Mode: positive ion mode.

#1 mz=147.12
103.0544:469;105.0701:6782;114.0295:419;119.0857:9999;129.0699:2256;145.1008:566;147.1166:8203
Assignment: No confident formula. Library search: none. RT = 0.3 min

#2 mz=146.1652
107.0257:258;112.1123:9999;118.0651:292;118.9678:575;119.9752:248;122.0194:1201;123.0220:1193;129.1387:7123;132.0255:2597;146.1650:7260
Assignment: By mass alone: 129.1387 C7H17N2+. No confident formula. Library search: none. RT = 1.4 min

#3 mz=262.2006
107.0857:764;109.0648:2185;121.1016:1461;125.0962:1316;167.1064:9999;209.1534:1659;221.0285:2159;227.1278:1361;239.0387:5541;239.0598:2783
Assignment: No confident formula. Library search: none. RT = 2.0 min

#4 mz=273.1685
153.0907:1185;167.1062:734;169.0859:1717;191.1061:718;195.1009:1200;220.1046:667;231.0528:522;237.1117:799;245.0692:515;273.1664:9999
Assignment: No confident formula. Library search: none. RT = 2.1 min

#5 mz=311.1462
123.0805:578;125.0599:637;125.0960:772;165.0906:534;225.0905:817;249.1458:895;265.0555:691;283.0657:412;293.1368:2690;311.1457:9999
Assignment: By mass alone: 125.0960 C8H13O+, 125.0599 C7H9O2+, 123.0805 C8H11O+. No confident formula. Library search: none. RT = 2.3 min

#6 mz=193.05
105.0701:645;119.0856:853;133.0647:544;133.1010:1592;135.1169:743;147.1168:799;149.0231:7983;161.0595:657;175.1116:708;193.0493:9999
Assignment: By mass alone: 105.0701 C8H9+. No confident formula. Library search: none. RT = 2.5 min

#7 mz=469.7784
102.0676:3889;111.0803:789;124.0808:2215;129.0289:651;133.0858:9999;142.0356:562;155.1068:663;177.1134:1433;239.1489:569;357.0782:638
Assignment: By mass alone: 155.1068 C9H15O2+, 133.0858 C6H13O3+, 111.0803 C7H11O+. No confident formula. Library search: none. RT = 3.1 min

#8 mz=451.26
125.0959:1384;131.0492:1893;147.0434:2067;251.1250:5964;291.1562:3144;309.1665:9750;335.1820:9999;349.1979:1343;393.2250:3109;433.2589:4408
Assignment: By mass alone: 125.0959 C8H13O+. No confident formula. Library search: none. RT = 3.7 min

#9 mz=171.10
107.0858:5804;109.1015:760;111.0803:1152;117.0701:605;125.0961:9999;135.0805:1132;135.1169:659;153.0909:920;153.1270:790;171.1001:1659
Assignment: By mass alone: 125.0961 C8H13O+, 111.0803 C7H11O+, 109.1015 C8H13+, 107.0858 C8H11+. No confident formula. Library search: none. RT = 3.8 min

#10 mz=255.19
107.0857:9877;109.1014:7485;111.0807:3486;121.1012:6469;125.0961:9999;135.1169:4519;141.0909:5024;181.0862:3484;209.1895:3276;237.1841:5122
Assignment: By mass alone: 135.1169 C10H15+, 109.1014 C8H13+, 107.0857 C8H11+. No confident formula. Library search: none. RT = 4.4 min

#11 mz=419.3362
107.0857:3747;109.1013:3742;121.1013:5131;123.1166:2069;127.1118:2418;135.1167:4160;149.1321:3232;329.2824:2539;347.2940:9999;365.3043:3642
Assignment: By mass alone: 149.1321 C11H17+, 135.1167 C10H15+, 127.1118 C8H15O+, 123.1166 C9H15+, 109.1013 C8H13+, 107.0857 C8H11+. No confident formula. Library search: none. RT = 4.5 min

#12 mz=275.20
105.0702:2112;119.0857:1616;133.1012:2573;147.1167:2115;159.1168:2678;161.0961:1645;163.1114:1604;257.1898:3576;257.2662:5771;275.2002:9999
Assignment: By mass alone: 159.1168 C12H15+, 147.1167 C11H15+, 133.1012 C10H13+, 119.0857 C9H11+, 105.0702 C8H9+. No confident formula. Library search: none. RT = 4.5 min

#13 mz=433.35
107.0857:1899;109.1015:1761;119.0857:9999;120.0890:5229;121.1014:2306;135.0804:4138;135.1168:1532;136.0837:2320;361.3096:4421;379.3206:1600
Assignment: By mass alone: 135.1168 C10H15+, 135.0804 C9H11O+, 119.0857 C9H11+, 109.1015 C8H13+, 107.0857 C8H11+. No confident formula. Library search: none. RT = 4.7 min

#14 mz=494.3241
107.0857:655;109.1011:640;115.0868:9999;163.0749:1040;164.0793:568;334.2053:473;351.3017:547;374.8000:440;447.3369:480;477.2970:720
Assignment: By mass alone: 115.0868 C5H11N2O+, 109.1011 C8H13+, 107.0857 C8H11+. No confident formula. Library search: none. RT = 4.7 min

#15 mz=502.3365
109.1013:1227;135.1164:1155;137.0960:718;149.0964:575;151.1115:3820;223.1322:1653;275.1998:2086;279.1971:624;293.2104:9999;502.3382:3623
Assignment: By mass alone: 151.1115 C10H15O+, 149.0964 C10H13O+, 137.0960 C9H13O+, 135.1164 C10H15+, 109.1013 C8H13+. No confident formula. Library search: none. RT = 4.7 min

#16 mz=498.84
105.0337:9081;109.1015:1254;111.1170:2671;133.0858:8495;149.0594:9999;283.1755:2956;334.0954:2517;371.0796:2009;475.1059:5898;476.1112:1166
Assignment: By mass alone: 133.0858 C6H13O3+, 111.1170 C8H15+, 109.1015 C8H13+. No confident formula. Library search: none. RT = 4.8 min

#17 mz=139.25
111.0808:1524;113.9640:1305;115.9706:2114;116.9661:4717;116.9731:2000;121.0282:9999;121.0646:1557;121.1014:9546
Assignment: No confident formula. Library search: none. RT = 4.8 min

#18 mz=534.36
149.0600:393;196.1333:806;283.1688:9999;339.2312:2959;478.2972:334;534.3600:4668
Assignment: No confident formula. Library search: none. RT = 4.9 min

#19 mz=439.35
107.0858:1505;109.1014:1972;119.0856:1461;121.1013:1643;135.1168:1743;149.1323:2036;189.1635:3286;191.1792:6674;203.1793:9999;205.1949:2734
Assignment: By mass alone: 149.1323 C11H17+, 135.1168 C10H15+, 119.0856 C9H11+, 109.1014 C8H13+, 107.0858 C8H11+. No confident formula. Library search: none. RT = 4.9 min

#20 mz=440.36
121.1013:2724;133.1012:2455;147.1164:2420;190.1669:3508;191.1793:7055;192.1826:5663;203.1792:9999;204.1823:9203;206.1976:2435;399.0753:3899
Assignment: By mass alone: 147.1164 C11H15+, 133.1012 C10H13+. No confident formula. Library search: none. RT = 4.9 min

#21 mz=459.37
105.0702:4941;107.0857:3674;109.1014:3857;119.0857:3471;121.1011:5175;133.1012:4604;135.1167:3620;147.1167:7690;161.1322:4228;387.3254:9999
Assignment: By mass alone: 161.1322 C12H17+, 147.1167 C11H15+, 135.1167 C10H15+, 133.1012 C10H13+, 119.0857 C9H11+, 109.1014 C8H13+, 107.0857 C8H11+, 105.0702 C8H9+. No confident formula. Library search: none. RT = 5.0 min

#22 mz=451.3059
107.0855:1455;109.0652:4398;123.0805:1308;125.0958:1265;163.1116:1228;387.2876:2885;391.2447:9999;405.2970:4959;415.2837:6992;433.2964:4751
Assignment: By mass alone: 163.1116 C11H15O+, 125.0958 C8H13O+, 123.0805 C8H11O+, 109.0652 C7H9O+, 107.0855 C8H11+. No confident formula. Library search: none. RT = 5.1 min

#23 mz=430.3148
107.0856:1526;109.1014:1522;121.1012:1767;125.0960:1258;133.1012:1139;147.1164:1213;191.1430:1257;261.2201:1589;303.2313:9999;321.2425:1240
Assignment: By mass alone: 147.1164 C11H15+, 133.1012 C10H13+, 125.0960 C8H13O+, 109.1014 C8H13+, 107.0856 C8H11+. No confident formula. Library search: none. RT = 5.1 min

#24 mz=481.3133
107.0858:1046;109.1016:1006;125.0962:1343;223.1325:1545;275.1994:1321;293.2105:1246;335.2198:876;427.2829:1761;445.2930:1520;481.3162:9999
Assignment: By mass alone: 125.0962 C8H13O+, 109.1016 C8H13+, 107.0858 C8H11+. No confident formula. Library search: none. RT = 5.1 min

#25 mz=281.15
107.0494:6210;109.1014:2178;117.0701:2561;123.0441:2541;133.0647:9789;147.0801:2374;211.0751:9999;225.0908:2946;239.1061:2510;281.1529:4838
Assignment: By mass alone: 123.0441 C7H7O2+, 117.0701 C9H9+, 109.1014 C8H13+, 107.0494 C7H7O+. No confident formula. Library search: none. RT = 5.1 min

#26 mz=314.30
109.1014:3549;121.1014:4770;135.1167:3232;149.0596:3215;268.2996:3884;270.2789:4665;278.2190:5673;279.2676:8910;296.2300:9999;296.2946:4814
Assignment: By mass alone: 109.1014 C8H13+. No confident formula. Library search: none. RT = 5.2 min

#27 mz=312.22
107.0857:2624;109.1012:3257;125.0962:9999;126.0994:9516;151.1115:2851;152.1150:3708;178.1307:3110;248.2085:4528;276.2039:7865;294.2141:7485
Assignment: By mass alone: 109.1012 C8H13+, 107.0857 C8H11+. No confident formula. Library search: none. RT = 5.2 min

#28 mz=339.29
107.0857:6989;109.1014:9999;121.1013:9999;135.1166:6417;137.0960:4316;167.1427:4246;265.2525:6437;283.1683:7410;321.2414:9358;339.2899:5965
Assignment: By mass alone: 167.1427 C11H19O+, 137.0960 C9H13O+, 135.1166 C10H15+, 109.1014 C8H13+, 107.0857 C8H11+. No confident formula. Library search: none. RT = 5.4 min

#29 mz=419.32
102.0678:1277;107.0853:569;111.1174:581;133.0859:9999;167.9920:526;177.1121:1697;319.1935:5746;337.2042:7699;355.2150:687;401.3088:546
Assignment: By mass alone: 133.0859 C6H13O3+, 111.1174 C8H15+, 107.0853 C8H11+. No confident formula. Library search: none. RT = 5.6 min

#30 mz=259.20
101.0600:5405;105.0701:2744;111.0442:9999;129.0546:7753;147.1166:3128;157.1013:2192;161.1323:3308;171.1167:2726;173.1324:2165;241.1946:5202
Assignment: By mass alone: 129.0546 C6H9O3+, 101.0600 C5H9O2+. No confident formula. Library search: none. RT = 5.6 min

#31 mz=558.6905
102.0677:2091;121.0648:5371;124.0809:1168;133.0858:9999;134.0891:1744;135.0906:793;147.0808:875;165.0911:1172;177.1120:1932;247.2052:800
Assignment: By mass alone: 133.0858 C6H13O3+, 121.0648 C8H9O+. No confident formula. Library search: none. RT = 5.7 min

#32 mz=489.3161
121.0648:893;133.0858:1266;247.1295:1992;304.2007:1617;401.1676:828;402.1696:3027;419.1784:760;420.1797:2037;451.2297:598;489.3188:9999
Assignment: By mass alone: 133.0858 C6H13O3+, 121.0648 C8H9O+. No confident formula. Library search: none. RT = 5.7 min

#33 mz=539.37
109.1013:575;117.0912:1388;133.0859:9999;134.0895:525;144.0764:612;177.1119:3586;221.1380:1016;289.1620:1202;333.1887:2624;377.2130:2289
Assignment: By mass alone: 144.0764 C5H10N3O2+, 133.0859 C6H13O3+, 117.0912 C6H13O2+, 109.1013 C8H13+. No confident formula. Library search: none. RT = 6.0 min

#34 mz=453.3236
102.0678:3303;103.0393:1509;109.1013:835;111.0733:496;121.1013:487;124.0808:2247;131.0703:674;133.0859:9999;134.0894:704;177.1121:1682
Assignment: By mass alone: 133.0859 C6H13O3+, 131.0703 C6H11O3+, 109.1013 C8H13+, 103.0393 C4H7O3+. No confident formula. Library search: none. RT = 6.1 min

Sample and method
The study covers: Homo sapiens, Felis catus
MS platform: qExactive
Preparation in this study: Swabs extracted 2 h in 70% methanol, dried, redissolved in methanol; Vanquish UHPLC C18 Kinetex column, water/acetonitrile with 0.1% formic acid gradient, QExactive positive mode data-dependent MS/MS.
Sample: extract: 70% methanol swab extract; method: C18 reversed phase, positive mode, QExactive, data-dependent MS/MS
Data set: Fermentation Festival Samples GNPS
Keywords: Fermentation
MassIVE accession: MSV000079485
